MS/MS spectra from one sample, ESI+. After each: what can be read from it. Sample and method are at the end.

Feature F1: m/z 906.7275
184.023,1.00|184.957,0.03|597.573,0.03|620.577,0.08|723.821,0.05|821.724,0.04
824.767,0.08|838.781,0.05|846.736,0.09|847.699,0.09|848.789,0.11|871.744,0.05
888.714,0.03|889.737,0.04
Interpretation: Tentative composition C54H101NO7P+. This scan alone may not settle the call. RT = 24.8 min

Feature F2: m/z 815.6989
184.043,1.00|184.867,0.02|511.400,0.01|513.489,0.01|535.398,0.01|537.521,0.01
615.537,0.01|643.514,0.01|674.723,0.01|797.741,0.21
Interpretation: C47H96N2O6P+; most likely C47H95N2O6P as [M+H]+. No structure assigned. This scan alone may not settle the call. (p = 0.78). RT = 24.8 min

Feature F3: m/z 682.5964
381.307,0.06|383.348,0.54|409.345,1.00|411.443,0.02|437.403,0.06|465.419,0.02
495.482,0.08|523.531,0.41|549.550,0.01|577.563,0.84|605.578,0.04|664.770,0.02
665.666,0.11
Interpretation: Tentative composition C41H80NO6+. This scan alone may not settle the call. Much of the strong signal is not assigned to this ion. RT = 24.9 min

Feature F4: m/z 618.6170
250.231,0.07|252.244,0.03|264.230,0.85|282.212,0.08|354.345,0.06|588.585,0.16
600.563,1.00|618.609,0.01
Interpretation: Composition C41H80NO2+; not identified further. This scan alone may not settle the call. RT = 24.9 min

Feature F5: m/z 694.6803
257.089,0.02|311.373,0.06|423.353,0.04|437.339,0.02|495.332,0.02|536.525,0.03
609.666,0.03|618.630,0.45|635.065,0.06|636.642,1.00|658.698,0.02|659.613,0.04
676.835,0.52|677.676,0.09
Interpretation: Reads as inorganic or metal-containing ion. (p = 0.65). RT = 24.9 min

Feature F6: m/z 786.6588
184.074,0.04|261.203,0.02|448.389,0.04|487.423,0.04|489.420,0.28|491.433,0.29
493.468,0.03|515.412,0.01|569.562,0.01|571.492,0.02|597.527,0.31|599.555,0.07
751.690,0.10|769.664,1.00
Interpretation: Composition C49H88NO6+; not identified further. This scan alone may not settle the call. RT = 25.0 min

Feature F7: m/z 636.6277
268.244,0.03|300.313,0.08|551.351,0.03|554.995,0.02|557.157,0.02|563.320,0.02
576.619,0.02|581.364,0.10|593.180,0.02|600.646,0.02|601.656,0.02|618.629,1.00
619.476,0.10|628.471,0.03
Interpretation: Composition C41H82NO3+; not identified further. This scan alone may not settle the call. Much of the strong signal is not assigned to this ion. RT = 25.0 min

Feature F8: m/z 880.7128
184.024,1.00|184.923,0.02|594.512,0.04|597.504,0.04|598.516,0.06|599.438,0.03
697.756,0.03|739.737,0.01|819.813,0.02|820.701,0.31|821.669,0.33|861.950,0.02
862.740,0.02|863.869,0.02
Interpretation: Tentative composition C52H99NO7P+. This scan alone may not settle the call. RT = 25.1 min

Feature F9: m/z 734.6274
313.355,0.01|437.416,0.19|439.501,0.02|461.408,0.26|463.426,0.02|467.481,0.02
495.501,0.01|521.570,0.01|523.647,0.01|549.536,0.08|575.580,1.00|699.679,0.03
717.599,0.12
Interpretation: Composition C45H84NO6+; not identified further. This scan alone may not settle the call. RT = 25.1 min

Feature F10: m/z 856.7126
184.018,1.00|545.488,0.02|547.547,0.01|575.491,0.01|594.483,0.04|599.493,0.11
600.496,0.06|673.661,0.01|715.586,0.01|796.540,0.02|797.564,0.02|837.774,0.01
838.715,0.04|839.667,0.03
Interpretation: Tentative composition C50H99NO7P+. This scan alone may not settle the call. RT = 25.1 min

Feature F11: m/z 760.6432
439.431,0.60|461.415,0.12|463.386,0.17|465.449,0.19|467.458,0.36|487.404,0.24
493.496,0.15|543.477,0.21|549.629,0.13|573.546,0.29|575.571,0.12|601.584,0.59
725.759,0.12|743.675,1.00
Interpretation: Composition C47H86NO6+; not identified further. This scan alone may not settle the call. RT = 25.2 min

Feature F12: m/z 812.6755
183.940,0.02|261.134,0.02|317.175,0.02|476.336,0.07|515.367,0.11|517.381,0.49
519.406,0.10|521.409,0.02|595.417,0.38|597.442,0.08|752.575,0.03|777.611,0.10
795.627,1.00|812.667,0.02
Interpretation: Composition C51H90NO6+; not identified further. This scan alone may not settle the call. Much of the strong signal is not assigned to this ion. RT = 25.2 min

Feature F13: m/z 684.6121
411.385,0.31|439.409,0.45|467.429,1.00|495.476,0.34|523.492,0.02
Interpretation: Tentative composition C41H82NO6+. RT = 25.2 min

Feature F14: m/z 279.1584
104.036,0.02|131.158,0.01|149.023,1.00 C8H5O3+ (loss of C8H18O)|149.133,0.02|160.800,0.02|183.095,0.01
207.857,0.02|208.946,0.02|262.180,0.03
Interpretation: C16H23O4+; most likely C16H22O4 as [M+H]+. No structure assigned. (p = 0.98). RT = 25.2 min.
Possible structures for C16H22O4 [M+H]+ (probability): Dibutyl phthalate, CCCCOC(=O)c1ccccc1C(=O)OCCCC, p=30%; Diisobutyl phthalate, CC(C)COC(=O)c1ccccc1C(=O)OCC(C)C, p=11%; MEHP, CCCCC(CC)COC(=O)c1ccccc1C(=O)O, p=7%; Octyl hydrogen phthalate, CCCCCCCCOC(=O)c1ccccc1C(=O)O, p=5%; other, p=47%

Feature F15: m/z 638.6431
95.085,0.02|109.101,0.02|254.284,0.01|266.284,0.17 C18H36N+|268.300,0.01|270.279,0.01
284.295,0.34 C18H38NO+|302.305,0.08 C18H40NO2+|354.373,0.18 C23H48NO+|602.624,0.06 C41H80NO+ (loss of 2 H2O)|620.634,1.00 C41H82NO2+ (loss of H2O)
Interpretation: Likely the lipid Cer 41:0;O2 (C41H83NO3, [M+H]+). (p = 0.82). RT = 25.2 min

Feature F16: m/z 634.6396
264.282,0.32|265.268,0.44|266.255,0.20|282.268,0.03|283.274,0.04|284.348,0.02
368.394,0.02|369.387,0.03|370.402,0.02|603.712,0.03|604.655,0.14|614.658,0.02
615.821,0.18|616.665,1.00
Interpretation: Tentative composition C42H82NO2+. What was isolated is the M+2 isotope of that ion. RT = 25.3 min

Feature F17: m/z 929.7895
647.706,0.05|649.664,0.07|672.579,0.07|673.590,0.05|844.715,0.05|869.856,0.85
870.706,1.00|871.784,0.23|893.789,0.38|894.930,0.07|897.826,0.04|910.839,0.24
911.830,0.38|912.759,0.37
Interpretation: Tentative composition C57H105N2O7+. Another ion of the same compound would help confirm this. RT = 25.4 min

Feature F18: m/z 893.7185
293.209,0.04 C16H30NaO3+|317.209,0.01|319.224,0.14 C18H32NaO3+|321.240,0.01|575.503,0.02|591.499,0.01 C37H67O5+
597.484,0.01 C37H66NaO4+|611.464,0.04|613.480,0.11|615.497,0.01|623.502,0.01|637.479,0.14 C39H66NaO5+
639.496,0.01|893.721,1.00 C55H98NaO7+ (precursor)
Interpretation: Tentative composition C55H98NaO7+. RT = 25.4 min

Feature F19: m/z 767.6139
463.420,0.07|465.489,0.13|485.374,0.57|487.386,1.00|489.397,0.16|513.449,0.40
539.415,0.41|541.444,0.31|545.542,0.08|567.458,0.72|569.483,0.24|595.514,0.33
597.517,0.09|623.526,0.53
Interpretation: Composition C47H84NaO6+; not identified further. This scan alone may not settle the call. RT = 25.5 min

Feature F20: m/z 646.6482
264.221,0.11|266.248,0.02|278.241,0.76|296.256,0.06|368.346,0.05|616.600,0.17 C41H78NO2+ (loss of C2H6)
628.617,1.00 C43H80O2+•
Interpretation: C43H84NO2+; most likely C43H85NO3 as [M+H-H2O]+. No structure assigned. This scan alone may not settle the call. (p = 0.92). RT = 25.5 min

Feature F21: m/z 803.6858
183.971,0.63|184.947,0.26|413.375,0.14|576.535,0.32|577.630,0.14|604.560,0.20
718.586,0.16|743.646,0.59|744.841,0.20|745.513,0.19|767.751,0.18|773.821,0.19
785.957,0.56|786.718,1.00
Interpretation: Tentative composition C49H91N2O6+. Another ion of the same compound would help confirm this. RT = 25.6 min

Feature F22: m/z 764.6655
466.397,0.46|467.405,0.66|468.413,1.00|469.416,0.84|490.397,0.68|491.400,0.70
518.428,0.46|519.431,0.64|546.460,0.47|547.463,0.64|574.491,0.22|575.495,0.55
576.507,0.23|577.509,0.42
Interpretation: Tentative composition C47H88NO6+. What was isolated is the M+2 isotope of that ion. RT = 25.6 min

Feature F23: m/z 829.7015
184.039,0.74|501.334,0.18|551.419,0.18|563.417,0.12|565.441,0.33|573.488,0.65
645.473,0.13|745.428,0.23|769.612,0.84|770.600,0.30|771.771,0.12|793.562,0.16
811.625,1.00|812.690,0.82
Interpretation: Tentative composition C51H93N2O6+. Another ion of the same compound would help confirm this. RT = 25.6 min

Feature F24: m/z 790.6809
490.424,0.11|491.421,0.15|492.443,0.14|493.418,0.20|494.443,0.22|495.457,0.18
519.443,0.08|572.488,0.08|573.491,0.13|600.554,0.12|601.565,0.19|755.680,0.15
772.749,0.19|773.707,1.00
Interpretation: Tentative composition C49H90NO6+. What was isolated is the M+2 isotope of that ion. RT = 25.6 min

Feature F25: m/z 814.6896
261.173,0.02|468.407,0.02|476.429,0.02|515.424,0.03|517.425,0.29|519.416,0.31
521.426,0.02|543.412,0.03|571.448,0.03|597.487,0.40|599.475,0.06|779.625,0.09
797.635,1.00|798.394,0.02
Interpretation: Tentative composition C51H92NO6+. Much of the strong signal is not assigned to this ion. RT = 25.6 min

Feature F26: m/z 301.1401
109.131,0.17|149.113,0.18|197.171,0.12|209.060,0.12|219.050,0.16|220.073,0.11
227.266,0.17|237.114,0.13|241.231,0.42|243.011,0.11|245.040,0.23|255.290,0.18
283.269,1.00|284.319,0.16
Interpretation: Tentative composition C16H22NaO4+. This scan alone may not settle the call. RT = 25.7 min

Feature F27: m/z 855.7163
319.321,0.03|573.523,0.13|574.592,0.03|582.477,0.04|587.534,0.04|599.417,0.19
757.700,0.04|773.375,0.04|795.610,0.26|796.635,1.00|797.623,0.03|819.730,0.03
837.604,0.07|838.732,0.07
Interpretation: Tentative composition C53H95N2O6+. Another ion of the same compound would help confirm this. RT = 25.7 min

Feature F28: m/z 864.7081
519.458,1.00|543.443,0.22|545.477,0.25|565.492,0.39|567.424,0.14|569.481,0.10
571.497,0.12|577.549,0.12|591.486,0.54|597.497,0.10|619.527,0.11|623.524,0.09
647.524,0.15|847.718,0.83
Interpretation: Tentative composition C55H94NO6+. This scan alone may not settle the call. RT = 25.8 min

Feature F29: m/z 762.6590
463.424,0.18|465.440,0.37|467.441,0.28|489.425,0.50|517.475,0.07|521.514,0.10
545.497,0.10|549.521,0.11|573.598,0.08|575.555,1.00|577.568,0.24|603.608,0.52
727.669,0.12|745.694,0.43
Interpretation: Composition C47H88NO6+; not identified further. This scan alone may not settle the call. Much of the strong signal is not assigned to this ion. RT = 25.8 min

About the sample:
Sample origin: Homo sapiens
Mass spectrometer: LTQ Velos ETD
Clinical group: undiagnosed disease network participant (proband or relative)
Method: LC-MS/MS lipidomics positive mode
Material: blood plasma
Project: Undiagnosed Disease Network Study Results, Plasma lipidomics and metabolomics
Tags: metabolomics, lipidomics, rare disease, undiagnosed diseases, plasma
